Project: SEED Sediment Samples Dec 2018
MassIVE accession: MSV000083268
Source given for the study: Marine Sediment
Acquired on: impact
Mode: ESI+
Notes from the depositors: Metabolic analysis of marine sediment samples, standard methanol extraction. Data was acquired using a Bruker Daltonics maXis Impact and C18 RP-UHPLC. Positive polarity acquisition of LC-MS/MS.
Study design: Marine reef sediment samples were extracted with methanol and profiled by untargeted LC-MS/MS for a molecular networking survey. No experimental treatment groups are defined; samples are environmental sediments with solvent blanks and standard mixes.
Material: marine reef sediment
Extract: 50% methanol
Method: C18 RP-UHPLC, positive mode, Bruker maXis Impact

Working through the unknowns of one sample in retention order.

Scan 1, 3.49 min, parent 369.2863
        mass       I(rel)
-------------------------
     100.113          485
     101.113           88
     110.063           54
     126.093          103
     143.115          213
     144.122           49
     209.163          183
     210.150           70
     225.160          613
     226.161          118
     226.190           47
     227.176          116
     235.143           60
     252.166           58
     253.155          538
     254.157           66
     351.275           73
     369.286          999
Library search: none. Ranked ion formulas (unconfirmed): C19H37N4O3+ 0.74. Top candidate: [M+H]+ of C19H36N4O3. By mass alone: 100.113 C6H14N+.

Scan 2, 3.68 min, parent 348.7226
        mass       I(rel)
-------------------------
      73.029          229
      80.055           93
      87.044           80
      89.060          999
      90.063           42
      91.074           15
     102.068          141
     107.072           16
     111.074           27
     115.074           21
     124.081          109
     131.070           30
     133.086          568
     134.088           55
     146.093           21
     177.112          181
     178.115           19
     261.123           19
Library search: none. Formula: undetermined. By mass alone: 133.086 C6H13O3+, 89.060 C4H9O2+, 87.044 C4H7O2+, 73.029 C3H5O2+. Commonly read as 133.086 (polyethylene glycol unit), 89.060 (polyethylene glycol unit), though other structures fit.

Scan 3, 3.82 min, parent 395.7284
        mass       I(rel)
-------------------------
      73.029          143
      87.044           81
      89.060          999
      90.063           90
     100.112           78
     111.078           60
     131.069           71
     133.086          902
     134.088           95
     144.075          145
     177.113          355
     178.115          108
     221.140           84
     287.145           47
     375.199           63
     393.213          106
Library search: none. Formula: undetermined. By mass alone: 100.112 C6H14N+, 89.060 C4H9O2+, 87.044 C4H7O2+, 73.029 C3H5O2+. Commonly read as 89.060 (polyethylene glycol unit), though other structures fit.

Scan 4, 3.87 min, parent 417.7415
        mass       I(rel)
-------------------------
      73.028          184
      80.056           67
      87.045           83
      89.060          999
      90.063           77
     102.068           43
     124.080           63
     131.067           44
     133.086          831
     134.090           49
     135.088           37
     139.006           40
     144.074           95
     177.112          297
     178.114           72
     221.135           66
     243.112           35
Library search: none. Formula: undetermined. By mass alone: 133.086 C6H13O3+, 89.060 C4H9O2+, 73.028 C3H5O2+. Commonly read as 133.086 (polyethylene glycol unit), 89.060 (polyethylene glycol unit), though other structures fit.

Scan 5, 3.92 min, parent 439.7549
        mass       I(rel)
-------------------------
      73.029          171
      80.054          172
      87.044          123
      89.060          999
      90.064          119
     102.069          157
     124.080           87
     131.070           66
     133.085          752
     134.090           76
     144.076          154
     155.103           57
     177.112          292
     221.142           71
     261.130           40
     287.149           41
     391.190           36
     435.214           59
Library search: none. Formula: undetermined. By mass alone: 131.070 C6H11O3+, 89.060 C4H9O2+, 87.044 C4H7O2+, 73.029 C3H5O2+. Commonly read as 89.060 (polyethylene glycol unit), though other structures fit.

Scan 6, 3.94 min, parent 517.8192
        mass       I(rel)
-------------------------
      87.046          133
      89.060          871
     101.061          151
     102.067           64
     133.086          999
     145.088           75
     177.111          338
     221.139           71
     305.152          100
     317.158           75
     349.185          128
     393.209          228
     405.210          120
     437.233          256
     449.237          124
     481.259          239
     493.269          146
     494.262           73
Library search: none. Formula: undetermined. By mass alone: 133.086 C6H13O3+, 89.060 C4H9O2+. Commonly read as 133.086 (polyethylene glycol unit), 89.060 (polyethylene glycol unit), though other structures fit.

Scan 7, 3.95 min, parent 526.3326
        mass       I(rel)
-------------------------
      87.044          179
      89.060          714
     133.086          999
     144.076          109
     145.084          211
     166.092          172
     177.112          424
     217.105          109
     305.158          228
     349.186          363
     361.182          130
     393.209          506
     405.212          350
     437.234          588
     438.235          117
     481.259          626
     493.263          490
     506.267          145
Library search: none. Formula: undetermined. By mass alone: 133.086 C6H13O3+, 89.060 C4H9O2+, 87.044 C4H7O2+. Commonly read as 133.086 (polyethylene glycol unit), 89.060 (polyethylene glycol unit), though other structures fit.

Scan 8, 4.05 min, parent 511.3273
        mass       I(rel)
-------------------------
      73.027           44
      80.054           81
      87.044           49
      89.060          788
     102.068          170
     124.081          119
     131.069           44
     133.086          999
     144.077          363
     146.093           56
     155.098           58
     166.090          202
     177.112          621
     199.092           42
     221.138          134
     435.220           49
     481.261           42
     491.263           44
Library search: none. Formula: undetermined. By mass alone: 144.077 C5H10N3O2+, 133.086 C6H13O3+, 89.060 C4H9O2+. Commonly read as 133.086 (polyethylene glycol unit), 89.060 (polyethylene glycol unit), though other structures fit.

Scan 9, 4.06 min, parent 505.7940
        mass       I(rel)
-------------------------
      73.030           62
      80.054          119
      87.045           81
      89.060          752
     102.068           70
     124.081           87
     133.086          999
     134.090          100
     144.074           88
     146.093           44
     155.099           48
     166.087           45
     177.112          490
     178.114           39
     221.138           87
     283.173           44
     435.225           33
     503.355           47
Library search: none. Formula: undetermined. By mass alone: 133.086 C6H13O3+, 89.060 C4H9O2+. Commonly read as 133.086 (polyethylene glycol unit), 89.060 (polyethylene glycol unit), though other structures fit.

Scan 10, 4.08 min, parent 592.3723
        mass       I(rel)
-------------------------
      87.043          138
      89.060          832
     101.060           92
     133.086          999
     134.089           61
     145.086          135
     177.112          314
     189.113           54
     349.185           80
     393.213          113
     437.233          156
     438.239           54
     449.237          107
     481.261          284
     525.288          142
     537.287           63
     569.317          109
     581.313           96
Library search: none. Formula: undetermined. By mass alone: 145.086 C7H13O3+, 133.086 C6H13O3+, 101.060 C5H9O2+, 89.060 C4H9O2+. Commonly read as 133.086 (polyethylene glycol unit), 89.060 (polyethylene glycol unit), though other structures fit.

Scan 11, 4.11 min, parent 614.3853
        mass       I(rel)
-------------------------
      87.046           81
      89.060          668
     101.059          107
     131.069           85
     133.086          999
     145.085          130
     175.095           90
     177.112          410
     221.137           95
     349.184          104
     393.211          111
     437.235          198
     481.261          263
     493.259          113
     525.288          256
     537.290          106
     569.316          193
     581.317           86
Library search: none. Formula: undetermined. By mass alone: 89.060 C4H9O2+. Commonly read as 89.060 (polyethylene glycol unit), though other structures fit.

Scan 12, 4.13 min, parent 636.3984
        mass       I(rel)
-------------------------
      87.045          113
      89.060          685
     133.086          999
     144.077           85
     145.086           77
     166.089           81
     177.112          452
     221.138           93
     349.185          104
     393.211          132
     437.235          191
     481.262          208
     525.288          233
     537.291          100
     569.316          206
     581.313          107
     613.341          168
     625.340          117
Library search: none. Formula: undetermined. By mass alone: 144.077 C5H10N3O2+, 133.086 C6H13O3+, 89.060 C4H9O2+, 87.045 C4H7O2+. Commonly read as 133.086 (polyethylene glycol unit), 89.060 (polyethylene glycol unit), though other structures fit.

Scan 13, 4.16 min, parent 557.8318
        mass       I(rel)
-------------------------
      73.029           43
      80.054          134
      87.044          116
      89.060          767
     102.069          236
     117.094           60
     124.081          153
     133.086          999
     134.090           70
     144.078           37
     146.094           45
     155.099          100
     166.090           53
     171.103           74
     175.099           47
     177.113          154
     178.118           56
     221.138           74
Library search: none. Formula: undetermined. By mass alone: 133.086 C6H13O3+, 89.060 C4H9O2+, 87.044 C4H7O2+. Commonly read as 133.086 (polyethylene glycol unit), 89.060 (polyethylene glycol unit), though other structures fit.

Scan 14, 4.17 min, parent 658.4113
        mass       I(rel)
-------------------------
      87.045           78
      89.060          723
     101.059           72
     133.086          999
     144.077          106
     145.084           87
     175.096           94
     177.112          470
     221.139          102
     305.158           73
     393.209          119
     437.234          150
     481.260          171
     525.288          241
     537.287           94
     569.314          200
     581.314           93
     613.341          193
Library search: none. Formula: undetermined. By mass alone: 144.077 C5H10N3O2+, 133.086 C6H13O3+, 89.060 C4H9O2+, 87.045 C4H7O2+. Commonly read as 133.086 (polyethylene glycol unit), 89.060 (polyethylene glycol unit), though other structures fit.

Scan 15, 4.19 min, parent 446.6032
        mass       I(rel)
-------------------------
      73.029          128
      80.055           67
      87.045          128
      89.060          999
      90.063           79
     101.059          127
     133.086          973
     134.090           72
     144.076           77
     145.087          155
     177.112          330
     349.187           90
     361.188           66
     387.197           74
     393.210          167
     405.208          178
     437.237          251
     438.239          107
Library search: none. Formula: undetermined. By mass alone: 133.086 C6H13O3+, 89.060 C4H9O2+, 73.029 C3H5O2+. Commonly read as 133.086 (polyethylene glycol unit), 89.060 (polyethylene glycol unit), though other structures fit.

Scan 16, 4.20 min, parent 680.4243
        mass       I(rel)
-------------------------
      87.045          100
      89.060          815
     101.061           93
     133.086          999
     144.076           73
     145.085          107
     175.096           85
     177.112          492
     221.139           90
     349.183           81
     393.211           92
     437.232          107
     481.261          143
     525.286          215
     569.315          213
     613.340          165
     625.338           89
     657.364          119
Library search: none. Formula: undetermined. By mass alone: 144.076 C5H10N3O2+, 133.086 C6H13O3+, 89.060 C4H9O2+. Commonly read as 133.086 (polyethylene glycol unit), 89.060 (polyethylene glycol unit), though other structures fit.

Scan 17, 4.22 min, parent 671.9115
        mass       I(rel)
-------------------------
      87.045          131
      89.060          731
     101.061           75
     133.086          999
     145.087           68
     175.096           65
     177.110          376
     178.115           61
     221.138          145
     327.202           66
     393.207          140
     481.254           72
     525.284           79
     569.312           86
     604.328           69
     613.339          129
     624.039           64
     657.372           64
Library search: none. Formula: undetermined. By mass alone: 133.086 C6H13O3+, 89.060 C4H9O2+. Commonly read as 133.086 (polyethylene glycol unit), 89.060 (polyethylene glycol unit), though other structures fit.

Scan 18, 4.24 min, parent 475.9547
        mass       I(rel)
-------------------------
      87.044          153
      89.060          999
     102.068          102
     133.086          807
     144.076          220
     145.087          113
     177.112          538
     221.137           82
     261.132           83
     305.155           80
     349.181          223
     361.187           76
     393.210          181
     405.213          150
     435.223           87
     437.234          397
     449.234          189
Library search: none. Formula: undetermined. By mass alone: 133.086 C6H13O3+, 89.060 C4H9O2+, 87.044 C4H7O2+. Commonly read as 133.086 (polyethylene glycol unit), 89.060 (polyethylene glycol unit), though other structures fit.

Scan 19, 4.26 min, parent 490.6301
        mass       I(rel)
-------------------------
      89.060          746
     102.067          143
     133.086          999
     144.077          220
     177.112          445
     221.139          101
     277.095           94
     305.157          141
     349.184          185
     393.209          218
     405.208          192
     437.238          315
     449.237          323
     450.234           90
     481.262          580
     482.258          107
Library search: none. Formula: undetermined. By mass alone: 144.077 C5H10N3O2+, 133.086 C6H13O3+, 89.060 C4H9O2+. Commonly read as 133.086 (polyethylene glycol unit), 89.060 (polyethylene glycol unit), though other structures fit.

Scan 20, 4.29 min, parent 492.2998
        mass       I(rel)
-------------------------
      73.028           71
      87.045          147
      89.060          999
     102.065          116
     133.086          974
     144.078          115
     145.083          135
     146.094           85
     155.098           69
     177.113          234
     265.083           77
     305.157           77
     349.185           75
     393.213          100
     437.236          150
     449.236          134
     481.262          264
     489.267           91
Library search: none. Formula: undetermined. By mass alone: 133.086 C6H13O3+, 89.060 C4H9O2+. Commonly read as 133.086 (polyethylene glycol unit), 89.060 (polyethylene glycol unit), though other structures fit.

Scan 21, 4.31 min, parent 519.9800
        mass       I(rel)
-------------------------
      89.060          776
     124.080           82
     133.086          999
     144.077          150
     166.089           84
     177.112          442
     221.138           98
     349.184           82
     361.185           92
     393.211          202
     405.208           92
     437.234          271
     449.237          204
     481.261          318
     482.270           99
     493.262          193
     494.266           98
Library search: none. Formula: undetermined. By mass alone: 144.077 C5H10N3O2+, 133.086 C6H13O3+, 89.060 C4H9O2+. Commonly read as 133.086 (polyethylene glycol unit), 89.060 (polyethylene glycol unit), though other structures fit.

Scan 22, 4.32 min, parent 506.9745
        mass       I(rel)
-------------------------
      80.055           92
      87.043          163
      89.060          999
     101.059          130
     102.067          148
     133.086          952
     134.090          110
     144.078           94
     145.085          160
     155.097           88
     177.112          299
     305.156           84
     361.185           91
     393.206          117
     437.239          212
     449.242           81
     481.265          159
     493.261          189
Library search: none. Formula: undetermined. By mass alone: 133.086 C6H13O3+, 102.067 C3H8N3O+, 89.060 C4H9O2+. Commonly read as 133.086 (polyethylene glycol unit), 89.060 (polyethylene glycol unit), though other structures fit.

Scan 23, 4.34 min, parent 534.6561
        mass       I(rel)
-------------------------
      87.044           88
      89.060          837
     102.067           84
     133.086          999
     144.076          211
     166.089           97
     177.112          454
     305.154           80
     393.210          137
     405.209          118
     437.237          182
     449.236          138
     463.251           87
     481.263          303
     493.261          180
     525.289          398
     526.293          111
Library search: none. Formula: undetermined. By mass alone: 144.076 C5H10N3O2+, 133.086 C6H13O3+, 102.067 C3H8N3O+, 89.060 C4H9O2+, 87.044 C4H7O2+. Commonly read as 133.086 (polyethylene glycol unit), 89.060 (polyethylene glycol unit), though other structures fit.

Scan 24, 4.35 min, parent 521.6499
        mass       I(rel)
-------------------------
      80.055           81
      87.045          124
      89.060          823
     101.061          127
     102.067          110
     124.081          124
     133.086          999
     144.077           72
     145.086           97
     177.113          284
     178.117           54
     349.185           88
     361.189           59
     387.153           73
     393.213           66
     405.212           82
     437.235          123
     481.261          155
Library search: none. Formula: undetermined. By mass alone: 145.086 C7H13O3+, 144.077 C5H10N3O2+, 133.086 C6H13O3+, 89.060 C4H9O2+. Commonly read as 133.086 (polyethylene glycol unit), 89.060 (polyethylene glycol unit), though other structures fit.

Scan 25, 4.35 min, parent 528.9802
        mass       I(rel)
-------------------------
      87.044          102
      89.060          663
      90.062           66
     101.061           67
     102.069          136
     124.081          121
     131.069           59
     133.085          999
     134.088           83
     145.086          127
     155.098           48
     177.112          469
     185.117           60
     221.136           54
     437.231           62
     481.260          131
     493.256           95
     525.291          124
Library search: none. Formula: undetermined. By mass alone: 145.086 C7H13O3+, 89.060 C4H9O2+, 87.044 C4H7O2+. Commonly read as 89.060 (polyethylene glycol unit), though other structures fit.
